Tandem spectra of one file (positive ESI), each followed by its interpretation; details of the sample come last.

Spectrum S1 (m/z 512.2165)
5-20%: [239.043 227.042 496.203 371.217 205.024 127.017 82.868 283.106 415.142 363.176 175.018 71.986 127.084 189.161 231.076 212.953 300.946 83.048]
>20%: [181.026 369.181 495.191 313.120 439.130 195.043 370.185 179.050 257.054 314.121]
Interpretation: Precursor loses NH3 to 495.191. Candidate ion formulas, none certain: C25H35N3NaO5S+, score 0.12. Retention 376 s.

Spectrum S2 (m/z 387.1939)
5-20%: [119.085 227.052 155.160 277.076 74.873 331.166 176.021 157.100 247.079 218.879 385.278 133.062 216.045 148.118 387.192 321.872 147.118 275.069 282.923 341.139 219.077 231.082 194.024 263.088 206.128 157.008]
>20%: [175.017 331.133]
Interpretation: Precursor loses C4H8 to 331.133. Fragments with one fitting formula: 119.085 C9H11+. Retention 357 s.

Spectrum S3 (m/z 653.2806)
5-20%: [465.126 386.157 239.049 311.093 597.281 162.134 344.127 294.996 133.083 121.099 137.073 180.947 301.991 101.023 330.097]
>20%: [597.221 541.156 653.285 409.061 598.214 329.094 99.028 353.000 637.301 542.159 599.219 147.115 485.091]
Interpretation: Precursor loses C4H8 to 597.221. Fragments with one fitting formula: 101.023 C4H5O3+. Retention 553 s.

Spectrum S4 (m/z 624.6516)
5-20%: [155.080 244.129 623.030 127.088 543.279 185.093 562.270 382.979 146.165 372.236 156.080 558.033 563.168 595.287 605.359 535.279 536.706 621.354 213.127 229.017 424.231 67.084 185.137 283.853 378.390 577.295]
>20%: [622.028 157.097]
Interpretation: Fragments with one fitting formula: 156.080 C11H10N+, 146.165 C7H20N3+. Retention 159 s.

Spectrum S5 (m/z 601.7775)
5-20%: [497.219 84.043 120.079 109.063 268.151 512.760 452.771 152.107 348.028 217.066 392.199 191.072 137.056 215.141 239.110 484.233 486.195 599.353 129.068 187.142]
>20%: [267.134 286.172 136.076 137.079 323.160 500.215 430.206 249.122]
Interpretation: Fragments with one fitting formula: 152.107 C9H14NO+, 136.076 C8H10NO+. Commonly read as 136.076 (tyrosine immonium), though other structures fit. Retention 221 s.

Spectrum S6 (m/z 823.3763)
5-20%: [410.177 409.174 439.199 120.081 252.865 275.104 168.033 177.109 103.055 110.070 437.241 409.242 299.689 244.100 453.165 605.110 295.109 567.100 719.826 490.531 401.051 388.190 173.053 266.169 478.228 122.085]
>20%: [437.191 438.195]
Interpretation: Fragments with one fitting formula: 120.081 C8H10N+, 103.055 C8H7+. Retention 360 s.

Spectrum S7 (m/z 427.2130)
5-20%: [208.119 140.080 149.083 171.087 [C6H11N4O2+] 154.940 365.156 136.079 308.172 121.075 [C7H9N2+] 209.098 [C12H14FO2+] 120.086 321.123 [C19H17N2O3+] 110.059 [C6H8NO+] 166.067 240.135 [C11H18N3O3+] 258.092 [C15H13FNO2+] 177.112 227.141 [C14H17N3+•] 296.877 180.141 250.110 288.998 269.123 [C17H16FNO+•]]
>20%: [207.113 89.058 179.075 [C10H10FNO+•] 207.143 427.214 [precursor]]
Interpretation: [M+H]+ of C23H27FN4O3; best candidate, uncertain: Paliperidone, Cc1nc2n(c(=O)c1CCN1CCC(c3noc4cc(F)ccc34)CC1)CCCC2O. Likely class: Pyridopyrimidines. Confidence 0.56. Retention 231 s.
Candidates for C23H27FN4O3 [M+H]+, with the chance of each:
- Paliperidone, Cc1nc2n(c(=O)c1CCN1CCC(c3noc4cc(F)ccc34)CC1)CCCC2O: 56%
- 7-Hydroxyrisperidone, Cc1nc2n(c(=O)c1CCN1CCC(c3noc4cc(F)ccc34)CC1)CC(O)CC2: 11%
- Cc1nc2n(c(=O)c1CCN1CCC(c3noc4ccc(F)cc34)CC1)CC(O)CC2 (in silico): 3%
- not listed: 30%

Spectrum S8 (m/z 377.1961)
5-20%: [167.024 145.081 59.988 247.961 161.092 264.024 225.096 184.835 357.238 274.902 291.107 283.043 257.105]
>20%: [135.080 [C9H11O+] 209.116 [C12H17O3+ (*C(C)(C)c1ccc(OCC(O)CO)cc1)] 107.049 [C7H7O+] 136.087]
Interpretation: [M+H]+ of C21H28O6, probably Bisphenol A bis(2,3-dihydroxypropyl) ether, CC(C)(c1ccc(OCC(O)CO)cc1)c1ccc(OCC(O)CO)cc1. This scan alone may not settle the call. Confidence 0.78. Retention 274 s.
Candidates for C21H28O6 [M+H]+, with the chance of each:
- Bisphenol A bis(2,3-dihydroxypropyl) ether, CC(C)(c1ccc(OCC(O)CO)cc1)c1ccc(OCC(O)CO)cc1: 78%
- not listed: 22%

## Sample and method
Organism: Homo sapiens
Mass spectrometer: maXis
Study design: Cross-sectional and some longitudinal sputum samples from adult patients were profiled by untargeted LC-MS/MS to relate sputum metabolome to disease severity and microbiome. Samples were extracted with ethyl acetate/methanol and with ethanol.
Material: mouth rinse
Method: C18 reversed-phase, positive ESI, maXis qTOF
Title: Cross Sectional CF Sputum Samples
